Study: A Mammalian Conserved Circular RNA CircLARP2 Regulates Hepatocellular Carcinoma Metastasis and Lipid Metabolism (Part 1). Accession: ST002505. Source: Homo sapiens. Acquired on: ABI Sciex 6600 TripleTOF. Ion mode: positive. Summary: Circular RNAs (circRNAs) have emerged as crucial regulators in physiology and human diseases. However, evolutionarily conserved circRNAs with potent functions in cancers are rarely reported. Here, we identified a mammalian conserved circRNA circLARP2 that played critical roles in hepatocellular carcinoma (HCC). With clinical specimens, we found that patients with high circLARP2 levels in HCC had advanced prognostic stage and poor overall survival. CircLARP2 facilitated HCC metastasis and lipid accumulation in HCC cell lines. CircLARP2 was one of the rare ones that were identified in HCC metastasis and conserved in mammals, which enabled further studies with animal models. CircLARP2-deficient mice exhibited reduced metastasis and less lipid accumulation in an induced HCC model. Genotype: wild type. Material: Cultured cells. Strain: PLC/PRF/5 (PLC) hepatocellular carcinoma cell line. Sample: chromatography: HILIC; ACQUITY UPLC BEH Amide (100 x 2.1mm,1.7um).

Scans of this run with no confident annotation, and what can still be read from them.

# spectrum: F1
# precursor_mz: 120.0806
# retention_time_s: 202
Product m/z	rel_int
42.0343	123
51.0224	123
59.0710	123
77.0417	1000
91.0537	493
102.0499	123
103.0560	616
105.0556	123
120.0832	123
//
Composition C8H10N+; not identified further. A better scan would help confirm this.

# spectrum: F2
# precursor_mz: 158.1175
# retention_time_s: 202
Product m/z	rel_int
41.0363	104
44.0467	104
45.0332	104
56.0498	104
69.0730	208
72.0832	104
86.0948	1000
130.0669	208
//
Best ion formula, uncertain: C8H16NO2+. A better scan would help confirm this. Some main peaks are unassigned, so the spectrum may be mixed.

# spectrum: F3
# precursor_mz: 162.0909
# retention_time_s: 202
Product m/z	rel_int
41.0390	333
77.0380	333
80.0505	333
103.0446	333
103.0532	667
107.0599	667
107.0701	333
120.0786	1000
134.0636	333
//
Best ion formula, uncertain: C10H12NO+. Some main peaks are unassigned, so the spectrum may be mixed.

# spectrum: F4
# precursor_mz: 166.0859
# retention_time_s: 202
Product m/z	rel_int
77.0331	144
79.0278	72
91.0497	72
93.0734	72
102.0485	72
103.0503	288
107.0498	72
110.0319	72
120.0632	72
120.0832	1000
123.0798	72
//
Best ion formula, uncertain: C9H12NO2+. A better scan would help confirm this.

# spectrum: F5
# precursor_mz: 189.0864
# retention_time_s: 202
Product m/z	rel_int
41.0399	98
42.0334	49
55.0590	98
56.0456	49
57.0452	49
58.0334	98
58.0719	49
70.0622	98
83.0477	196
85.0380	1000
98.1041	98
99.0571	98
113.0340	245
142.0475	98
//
Best ion formula, uncertain: C7H13N2O4+.

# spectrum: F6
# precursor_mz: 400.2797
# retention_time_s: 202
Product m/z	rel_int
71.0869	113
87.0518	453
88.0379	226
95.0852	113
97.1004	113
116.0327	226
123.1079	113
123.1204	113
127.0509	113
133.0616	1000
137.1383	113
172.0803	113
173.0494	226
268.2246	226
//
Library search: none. Formula: undetermined. By mass alone: 97.1004 C7H13+, 95.0852 C7H11+, 88.0379 C3H6NO2+.

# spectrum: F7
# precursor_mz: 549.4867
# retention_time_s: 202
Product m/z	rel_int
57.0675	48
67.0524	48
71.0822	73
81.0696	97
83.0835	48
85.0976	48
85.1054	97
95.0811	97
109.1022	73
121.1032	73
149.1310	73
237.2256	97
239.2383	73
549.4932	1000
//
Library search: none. Formula: undetermined. By mass alone: 109.1022 C8H13+, 81.0696 C6H9+.

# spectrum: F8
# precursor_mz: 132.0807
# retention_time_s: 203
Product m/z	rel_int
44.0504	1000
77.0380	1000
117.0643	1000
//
Best ion formula, uncertain: C9H10N+. (p = 0.58)

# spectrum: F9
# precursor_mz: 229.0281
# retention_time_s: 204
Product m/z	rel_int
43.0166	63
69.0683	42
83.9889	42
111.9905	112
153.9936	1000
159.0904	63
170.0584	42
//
Best ion formula, uncertain: C8H9N2O4S+. A better scan would help confirm this. Some main peaks are unassigned, so the spectrum may be mixed.

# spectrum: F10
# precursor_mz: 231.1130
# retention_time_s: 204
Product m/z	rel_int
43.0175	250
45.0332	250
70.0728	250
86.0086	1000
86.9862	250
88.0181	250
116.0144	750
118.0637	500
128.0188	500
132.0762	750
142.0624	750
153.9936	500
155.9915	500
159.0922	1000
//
Best ion formula, uncertain: C13H15N2O2+. The call may need more than this one scan. Some main peaks are unassigned, so the spectrum may be mixed.

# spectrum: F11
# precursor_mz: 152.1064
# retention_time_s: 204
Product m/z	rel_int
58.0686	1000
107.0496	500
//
Best ion formula, uncertain: C9H14NO+. This ion alone may not settle the call. Some main peaks are unassigned, so the spectrum may be mixed.

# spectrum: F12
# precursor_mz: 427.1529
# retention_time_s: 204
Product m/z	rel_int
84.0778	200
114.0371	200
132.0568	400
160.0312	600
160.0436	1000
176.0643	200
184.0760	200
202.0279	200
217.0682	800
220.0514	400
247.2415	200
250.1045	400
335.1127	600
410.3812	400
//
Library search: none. Ranked ion formulas (unconfirmed): C19H27N2O7S+ 0.11.

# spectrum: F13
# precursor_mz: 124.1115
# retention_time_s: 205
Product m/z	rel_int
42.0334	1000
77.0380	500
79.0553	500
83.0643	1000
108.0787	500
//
Composition C8H14N+; not identified further.

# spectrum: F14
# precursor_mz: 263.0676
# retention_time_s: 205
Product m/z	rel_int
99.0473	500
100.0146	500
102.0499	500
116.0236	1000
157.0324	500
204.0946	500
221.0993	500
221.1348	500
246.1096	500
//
Composition C9H15N2O5S+; not identified further. A better scan would help confirm this. The spectrum may be mixed.

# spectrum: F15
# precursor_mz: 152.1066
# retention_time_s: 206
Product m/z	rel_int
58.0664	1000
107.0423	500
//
Best ion formula, uncertain: C9H14NO+. This ion alone may not settle the call. (p = 0.66)

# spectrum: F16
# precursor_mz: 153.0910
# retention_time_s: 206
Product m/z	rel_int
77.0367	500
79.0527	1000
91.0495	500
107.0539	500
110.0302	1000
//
Best ion formula, uncertain: C9H13O2+. Some main peaks are unassigned, so the spectrum may be mixed.

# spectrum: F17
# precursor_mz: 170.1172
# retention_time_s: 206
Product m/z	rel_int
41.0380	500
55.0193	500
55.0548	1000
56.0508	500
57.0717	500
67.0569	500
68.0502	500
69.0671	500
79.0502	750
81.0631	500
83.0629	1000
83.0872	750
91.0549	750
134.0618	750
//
Best ion formula, uncertain: C9H16NO2+. A better scan would help confirm this. Some main peaks are unassigned, so the spectrum may be mixed.

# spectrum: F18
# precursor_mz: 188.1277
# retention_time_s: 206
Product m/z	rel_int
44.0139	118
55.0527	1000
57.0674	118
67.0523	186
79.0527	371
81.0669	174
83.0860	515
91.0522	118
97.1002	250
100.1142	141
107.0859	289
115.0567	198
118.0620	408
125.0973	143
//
Composition C9H18NO3+; not identified further. Some main peaks are unassigned, so the spectrum may be mixed. The spectrum may be mixed.

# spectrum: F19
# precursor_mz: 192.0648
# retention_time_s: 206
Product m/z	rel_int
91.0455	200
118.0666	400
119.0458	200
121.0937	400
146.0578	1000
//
Best ion formula, uncertain: C10H10NO3+. The call may need more than this one scan.

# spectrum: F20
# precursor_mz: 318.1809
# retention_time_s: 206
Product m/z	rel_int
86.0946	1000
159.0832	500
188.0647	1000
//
Best ion formula, uncertain: C17H24N3O3+. Some main peaks are unassigned, so the spectrum may be mixed.

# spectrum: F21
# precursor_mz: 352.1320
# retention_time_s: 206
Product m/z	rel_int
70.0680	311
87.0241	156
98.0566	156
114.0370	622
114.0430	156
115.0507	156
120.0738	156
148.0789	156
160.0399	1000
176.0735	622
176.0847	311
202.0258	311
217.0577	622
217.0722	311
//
Composition C16H22N3O4S+; not identified further. A better scan would help confirm this. (p = 0.92).
Structure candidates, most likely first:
- Penicillin G, CC1(C)SC2C(NC(=O)Cc3ccccc3)C(=O)N2C1C(=O)O as [M+NH4]+ 0.27
- Epicillin, CC1(C)SC2C(NC(=O)C(N)C3=CCC=CC3)C(=O)N2C1C(=O)O as [M+H]+ 0.19
- not listed 0.54

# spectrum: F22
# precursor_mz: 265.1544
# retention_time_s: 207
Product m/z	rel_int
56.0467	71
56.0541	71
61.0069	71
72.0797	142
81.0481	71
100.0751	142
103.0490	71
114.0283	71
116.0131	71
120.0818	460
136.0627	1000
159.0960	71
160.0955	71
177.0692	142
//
Composition C14H21N2O3+; not identified further. A better scan would help confirm this. (p = 0.93) The spectrum may be mixed.

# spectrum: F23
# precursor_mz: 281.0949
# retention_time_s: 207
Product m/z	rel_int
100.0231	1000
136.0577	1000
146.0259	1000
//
Best ion formula, uncertain: C13H17N2O3S+. A better scan would help confirm this. Some main peaks are unassigned, so the spectrum may be mixed.

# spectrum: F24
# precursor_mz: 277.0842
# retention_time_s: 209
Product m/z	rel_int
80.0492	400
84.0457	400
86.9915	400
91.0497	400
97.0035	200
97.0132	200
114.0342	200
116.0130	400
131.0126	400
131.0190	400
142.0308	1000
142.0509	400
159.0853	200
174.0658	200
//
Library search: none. Formula: undetermined. By mass alone: 84.0457 C4H6NO+, 80.0492 C5H6N+.

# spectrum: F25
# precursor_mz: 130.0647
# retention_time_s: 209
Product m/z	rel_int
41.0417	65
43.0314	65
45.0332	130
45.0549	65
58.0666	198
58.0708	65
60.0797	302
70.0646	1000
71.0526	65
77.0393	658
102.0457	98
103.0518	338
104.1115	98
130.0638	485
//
Composition C9H8N+; not identified further. A better scan would help confirm this.

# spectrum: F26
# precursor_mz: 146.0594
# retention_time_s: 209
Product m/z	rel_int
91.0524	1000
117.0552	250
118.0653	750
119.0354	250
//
Composition C9H8NO+; not identified further. A better scan would help confirm this. Some main peaks are unassigned, so the spectrum may be mixed.

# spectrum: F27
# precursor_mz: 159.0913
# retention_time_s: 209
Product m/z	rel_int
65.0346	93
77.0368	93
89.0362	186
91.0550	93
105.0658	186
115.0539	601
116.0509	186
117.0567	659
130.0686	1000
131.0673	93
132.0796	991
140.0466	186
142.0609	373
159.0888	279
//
Composition C10H11N2+; not identified further. May be an in-source fragment. (p = 0.96)

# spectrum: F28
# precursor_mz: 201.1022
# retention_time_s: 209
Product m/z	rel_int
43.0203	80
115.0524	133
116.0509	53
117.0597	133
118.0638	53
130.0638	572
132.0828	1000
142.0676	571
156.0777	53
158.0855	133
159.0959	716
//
Composition C12H13N2O+; not identified further. A better scan would help confirm this. Some main peaks are unassigned, so the spectrum may be mixed.

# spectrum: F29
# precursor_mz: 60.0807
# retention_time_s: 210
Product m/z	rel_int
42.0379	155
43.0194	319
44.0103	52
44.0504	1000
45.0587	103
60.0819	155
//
Best ion formula, uncertain: C3H10N+. May be an in-source fragment. (p = 0.88)
